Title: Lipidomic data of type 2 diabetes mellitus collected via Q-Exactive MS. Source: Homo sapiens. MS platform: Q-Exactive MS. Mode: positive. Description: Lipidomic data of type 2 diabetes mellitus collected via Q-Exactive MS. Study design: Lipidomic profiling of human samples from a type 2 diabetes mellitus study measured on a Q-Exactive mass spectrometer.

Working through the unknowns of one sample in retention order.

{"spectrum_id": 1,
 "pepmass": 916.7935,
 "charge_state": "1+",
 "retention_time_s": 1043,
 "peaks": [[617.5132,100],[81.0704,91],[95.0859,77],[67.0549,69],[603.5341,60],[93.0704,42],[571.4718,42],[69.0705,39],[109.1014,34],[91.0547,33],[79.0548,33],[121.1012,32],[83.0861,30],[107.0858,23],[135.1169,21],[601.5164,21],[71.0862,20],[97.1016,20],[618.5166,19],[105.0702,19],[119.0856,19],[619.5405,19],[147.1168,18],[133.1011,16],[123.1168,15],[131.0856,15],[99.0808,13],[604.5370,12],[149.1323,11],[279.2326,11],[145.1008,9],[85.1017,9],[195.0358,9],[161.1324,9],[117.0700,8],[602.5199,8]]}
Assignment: Fragments: 95.0859 C7H11+, 81.0704 C6H9+, 67.0549 C5H7+. Ion formula probably C57H106NO7+. (p = 0.81)

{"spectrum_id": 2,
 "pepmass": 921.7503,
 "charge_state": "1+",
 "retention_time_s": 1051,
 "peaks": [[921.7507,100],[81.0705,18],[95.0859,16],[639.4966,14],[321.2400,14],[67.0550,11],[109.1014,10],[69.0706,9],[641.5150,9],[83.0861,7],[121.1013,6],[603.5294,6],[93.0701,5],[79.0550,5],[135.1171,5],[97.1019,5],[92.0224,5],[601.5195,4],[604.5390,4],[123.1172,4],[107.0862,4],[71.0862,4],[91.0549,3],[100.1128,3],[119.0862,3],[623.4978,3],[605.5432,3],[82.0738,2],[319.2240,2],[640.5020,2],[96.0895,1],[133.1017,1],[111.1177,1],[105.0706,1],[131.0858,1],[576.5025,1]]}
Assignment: Assigned ions: 639.4966 C39H68NaO5+, 95.0859 C7H11+, 81.0705 C6H9+. Ion formula probably C57H102NaO7+.

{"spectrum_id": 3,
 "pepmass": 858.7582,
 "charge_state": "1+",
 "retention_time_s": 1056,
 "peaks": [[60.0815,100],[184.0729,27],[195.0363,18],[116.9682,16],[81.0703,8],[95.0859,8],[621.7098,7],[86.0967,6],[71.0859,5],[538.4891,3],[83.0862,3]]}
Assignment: By mass alone: 95.0859 C7H11+, 86.0967 C5H12N+, 81.0703 C6H9+.

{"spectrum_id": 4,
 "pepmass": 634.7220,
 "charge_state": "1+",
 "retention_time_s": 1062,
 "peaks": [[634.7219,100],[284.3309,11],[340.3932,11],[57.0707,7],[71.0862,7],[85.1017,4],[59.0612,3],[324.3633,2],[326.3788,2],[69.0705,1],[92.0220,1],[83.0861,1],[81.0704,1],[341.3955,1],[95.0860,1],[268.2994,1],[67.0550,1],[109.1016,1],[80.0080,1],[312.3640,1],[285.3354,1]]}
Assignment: Assigned ions: 85.1017 C6H13+, 71.0862 C5H11+, 57.0707 C4H9+. Ion formula probably C44H92N+.

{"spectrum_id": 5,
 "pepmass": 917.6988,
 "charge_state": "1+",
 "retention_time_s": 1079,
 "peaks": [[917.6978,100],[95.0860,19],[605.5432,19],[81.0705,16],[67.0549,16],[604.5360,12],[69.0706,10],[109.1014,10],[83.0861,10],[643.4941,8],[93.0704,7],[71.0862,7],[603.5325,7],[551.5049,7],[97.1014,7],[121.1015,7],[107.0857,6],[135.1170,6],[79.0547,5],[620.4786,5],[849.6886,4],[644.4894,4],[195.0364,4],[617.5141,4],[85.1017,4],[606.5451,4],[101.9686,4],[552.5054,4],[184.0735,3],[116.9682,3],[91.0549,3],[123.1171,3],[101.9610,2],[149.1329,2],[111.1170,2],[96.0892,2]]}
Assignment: Ion formula probably C57H98KO6+.

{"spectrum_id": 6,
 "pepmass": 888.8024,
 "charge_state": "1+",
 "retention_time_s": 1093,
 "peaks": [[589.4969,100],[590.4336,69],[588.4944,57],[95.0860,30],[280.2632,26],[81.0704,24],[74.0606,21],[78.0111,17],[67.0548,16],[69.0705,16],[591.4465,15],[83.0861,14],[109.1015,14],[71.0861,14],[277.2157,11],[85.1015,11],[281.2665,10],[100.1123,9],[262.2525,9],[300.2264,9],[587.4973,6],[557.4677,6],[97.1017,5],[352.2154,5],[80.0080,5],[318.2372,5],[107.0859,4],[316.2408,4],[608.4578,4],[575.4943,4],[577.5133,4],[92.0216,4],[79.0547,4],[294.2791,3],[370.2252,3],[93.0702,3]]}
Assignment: Composition C56H106NO6+; not identified further. A better scan would help confirm this.

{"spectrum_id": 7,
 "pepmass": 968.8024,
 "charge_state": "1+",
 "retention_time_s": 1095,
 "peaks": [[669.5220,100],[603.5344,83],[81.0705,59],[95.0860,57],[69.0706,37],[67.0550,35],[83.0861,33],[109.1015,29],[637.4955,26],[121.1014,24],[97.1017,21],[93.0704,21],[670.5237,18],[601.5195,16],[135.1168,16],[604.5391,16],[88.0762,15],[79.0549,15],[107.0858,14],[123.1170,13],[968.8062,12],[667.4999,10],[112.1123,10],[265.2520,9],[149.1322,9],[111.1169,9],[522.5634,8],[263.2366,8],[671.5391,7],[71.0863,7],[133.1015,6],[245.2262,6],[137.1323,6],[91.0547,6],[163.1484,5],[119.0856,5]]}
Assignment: By mass alone: 121.1014 C9H13+, 109.1015 C8H13+, 97.1017 C7H13+, 95.0860 C7H11+, 93.0704 C7H9+, 83.0861 C6H11+, 81.0705 C6H9+, 69.0706 C5H9+.

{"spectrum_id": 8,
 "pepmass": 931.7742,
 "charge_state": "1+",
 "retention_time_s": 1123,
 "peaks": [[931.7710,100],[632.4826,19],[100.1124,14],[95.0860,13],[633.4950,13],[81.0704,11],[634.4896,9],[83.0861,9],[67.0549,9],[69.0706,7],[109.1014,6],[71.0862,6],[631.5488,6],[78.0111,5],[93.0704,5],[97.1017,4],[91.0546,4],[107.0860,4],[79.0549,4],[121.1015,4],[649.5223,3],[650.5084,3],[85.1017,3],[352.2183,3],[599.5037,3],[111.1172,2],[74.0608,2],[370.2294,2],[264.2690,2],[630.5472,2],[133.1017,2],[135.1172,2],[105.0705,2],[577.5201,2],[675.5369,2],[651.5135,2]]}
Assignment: Composition C59H104NaO6+; not identified further. Class: Glycerolipids. This ion alone may not settle the call. (p = 0.95)

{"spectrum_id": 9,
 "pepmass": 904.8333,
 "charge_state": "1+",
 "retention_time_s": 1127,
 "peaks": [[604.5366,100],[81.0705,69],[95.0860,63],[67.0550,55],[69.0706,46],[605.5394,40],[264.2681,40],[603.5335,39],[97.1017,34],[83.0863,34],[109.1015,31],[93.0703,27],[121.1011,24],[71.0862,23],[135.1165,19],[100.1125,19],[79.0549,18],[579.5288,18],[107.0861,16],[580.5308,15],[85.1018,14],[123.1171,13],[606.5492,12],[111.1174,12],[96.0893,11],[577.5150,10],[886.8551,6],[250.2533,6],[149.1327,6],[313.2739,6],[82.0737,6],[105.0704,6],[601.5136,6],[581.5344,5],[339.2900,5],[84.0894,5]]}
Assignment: Fragments: 95.0860 C7H11+, 81.0705 C6H9+. Composition C57H110NO6+; not identified further. Class: Glycerolipids. (p = 0.99)

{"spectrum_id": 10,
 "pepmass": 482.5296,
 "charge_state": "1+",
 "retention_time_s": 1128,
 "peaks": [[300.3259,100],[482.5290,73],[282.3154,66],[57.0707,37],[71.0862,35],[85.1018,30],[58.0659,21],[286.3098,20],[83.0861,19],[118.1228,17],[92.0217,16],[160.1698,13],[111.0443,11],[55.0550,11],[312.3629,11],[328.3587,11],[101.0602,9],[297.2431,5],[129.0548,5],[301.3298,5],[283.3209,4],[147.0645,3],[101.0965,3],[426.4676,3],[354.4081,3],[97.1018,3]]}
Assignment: Main product ions: 282.3154 C19H40N+, 85.1018 C6H13+, 83.0861 C6H11+, 71.0862 C5H11+, 58.0659 C3H8N+, 57.0707 C4H9+. Composition C32H68NO+; not identified further. (p = 0.94)

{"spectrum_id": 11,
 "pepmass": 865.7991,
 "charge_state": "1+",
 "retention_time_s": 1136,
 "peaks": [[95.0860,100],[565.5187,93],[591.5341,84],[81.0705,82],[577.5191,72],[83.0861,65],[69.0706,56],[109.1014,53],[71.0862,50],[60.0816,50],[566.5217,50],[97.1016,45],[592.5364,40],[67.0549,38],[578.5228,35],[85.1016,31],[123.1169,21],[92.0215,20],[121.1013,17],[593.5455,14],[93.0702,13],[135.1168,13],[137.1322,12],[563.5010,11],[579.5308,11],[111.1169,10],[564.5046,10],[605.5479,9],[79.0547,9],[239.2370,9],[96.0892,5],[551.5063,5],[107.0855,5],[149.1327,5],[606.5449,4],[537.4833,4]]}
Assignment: Ion formula probably C53H105N2O6+. This ion alone may not settle the call. (p = 0.78)

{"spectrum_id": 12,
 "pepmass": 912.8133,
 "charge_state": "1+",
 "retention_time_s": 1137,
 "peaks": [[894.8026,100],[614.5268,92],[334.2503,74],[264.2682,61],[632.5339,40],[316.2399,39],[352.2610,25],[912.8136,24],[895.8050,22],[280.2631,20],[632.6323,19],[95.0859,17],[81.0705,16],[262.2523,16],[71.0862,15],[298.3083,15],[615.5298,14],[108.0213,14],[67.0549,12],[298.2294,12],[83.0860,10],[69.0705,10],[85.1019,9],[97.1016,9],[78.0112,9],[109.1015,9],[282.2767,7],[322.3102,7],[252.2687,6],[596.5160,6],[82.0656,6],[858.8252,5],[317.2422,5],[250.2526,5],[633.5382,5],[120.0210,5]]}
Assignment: By mass alone: 97.1016 C7H13+, 95.0859 C7H11+, 85.1019 C6H13+, 83.0860 C6H11+, 81.0705 C6H9+, 71.0862 C5H11+, 69.0705 C5H9+, 67.0549 C5H7+.

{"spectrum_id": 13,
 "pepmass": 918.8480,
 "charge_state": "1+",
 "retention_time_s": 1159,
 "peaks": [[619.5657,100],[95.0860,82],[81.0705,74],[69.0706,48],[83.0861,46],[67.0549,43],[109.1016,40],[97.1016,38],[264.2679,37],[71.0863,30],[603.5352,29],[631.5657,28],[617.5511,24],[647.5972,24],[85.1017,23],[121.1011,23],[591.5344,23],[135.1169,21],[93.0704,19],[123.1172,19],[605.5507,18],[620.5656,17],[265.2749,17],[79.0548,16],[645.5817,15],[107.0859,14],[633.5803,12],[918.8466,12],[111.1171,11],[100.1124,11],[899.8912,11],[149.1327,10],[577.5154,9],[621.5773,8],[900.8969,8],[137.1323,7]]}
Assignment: Fragment formulas: 95.0860 C7H11+, 81.0705 C6H9+. Composition C58H112NO6+; not identified further. Class: Glycerolipids. (p = 1.00)

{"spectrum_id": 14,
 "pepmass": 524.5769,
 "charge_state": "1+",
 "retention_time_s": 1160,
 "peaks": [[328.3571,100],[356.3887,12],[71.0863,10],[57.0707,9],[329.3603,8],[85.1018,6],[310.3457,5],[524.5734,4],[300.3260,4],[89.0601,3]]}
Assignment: Peaks explained: 356.3887 C23H50NO+, 71.0863 C5H11+. Composition C35H74NO+; not identified further.

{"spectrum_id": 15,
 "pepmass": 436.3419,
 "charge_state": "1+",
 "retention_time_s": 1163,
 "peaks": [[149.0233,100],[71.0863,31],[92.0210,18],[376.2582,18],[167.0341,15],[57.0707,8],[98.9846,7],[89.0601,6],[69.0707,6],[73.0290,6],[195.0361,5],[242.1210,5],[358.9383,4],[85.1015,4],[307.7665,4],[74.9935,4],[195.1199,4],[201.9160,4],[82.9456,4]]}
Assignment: Main product ions: 167.0341 C8H7O4+, 149.0233 C8H5O3+, 73.0290 C3H5O2+, 71.0863 C5H11+, 69.0707 C5H9+, 57.0707 C4H9+. Ion C26H46NO4+, likely [M+NH4]+ of C26H42O4; structure open. Class: Benzene and substituted derivatives. (p = 0.88).
Ranked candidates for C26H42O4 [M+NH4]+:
  0.11 Dinonyl phthalate, CCCCCCCCCOC(=O)c1ccccc1C(=O)OCCCCCCCCC
  0.05 Octyl decyl phthalate, CCCCCCCCCCOC(=O)c1ccccc1C(=O)OCCCCCCCC
  0.04 1-O-heptyl 2-O-undecyl benzene-1,2-dicarboxylate, CCCCCCCCCCCOC(=O)c1ccccc1C(=O)OCCCCCCC
  0.03 bis(2-ethylheptyl) benzene-1,2-dicarboxylate, CCCCCC(CC)COC(=O)c1ccccc1C(=O)OCC(CC)CCCCC
  0.77 not listed

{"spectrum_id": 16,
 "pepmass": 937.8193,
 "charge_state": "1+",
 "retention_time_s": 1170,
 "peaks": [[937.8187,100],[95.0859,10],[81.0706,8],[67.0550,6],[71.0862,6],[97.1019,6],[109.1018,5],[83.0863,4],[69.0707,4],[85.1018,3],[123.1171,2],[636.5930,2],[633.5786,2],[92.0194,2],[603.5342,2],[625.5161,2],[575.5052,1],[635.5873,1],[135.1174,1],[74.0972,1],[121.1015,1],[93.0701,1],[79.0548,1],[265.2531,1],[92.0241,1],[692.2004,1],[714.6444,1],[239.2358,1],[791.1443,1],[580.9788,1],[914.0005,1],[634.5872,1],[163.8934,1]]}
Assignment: Fragment formulas: 95.0859 C7H11+, 81.0706 C6H9+, 67.0550 C5H7+. Ion formula probably C59H110NaO6+.
